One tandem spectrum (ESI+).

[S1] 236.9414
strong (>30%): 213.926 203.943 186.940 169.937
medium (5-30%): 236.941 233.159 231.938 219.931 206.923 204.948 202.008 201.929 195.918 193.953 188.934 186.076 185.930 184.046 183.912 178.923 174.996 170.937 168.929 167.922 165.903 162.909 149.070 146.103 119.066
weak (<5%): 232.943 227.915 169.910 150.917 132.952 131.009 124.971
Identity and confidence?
Likely inorganic or metal-containing ion. (p = 0.80). Retention time: 6.9 min.

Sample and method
Source: Mus musculus
Instrument: impact
Study design: Mouse ears were infected intradermally with Leishmania major or left uninfected, and tissue from the lesion center and the surrounding edge was collected 8 weeks later. The study asks how infection changes host tissue metabolite profiles, mainly glycerophosphocholines.
Extract: aqueous (50% methanol)
Time: 8 weeks post-infection
Material: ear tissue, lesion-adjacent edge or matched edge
Treatment: Leishmania major infection
Title: Leishmania major ear infection Apr 2017
Tags: cutaneous leishmaniasis, ear
Repository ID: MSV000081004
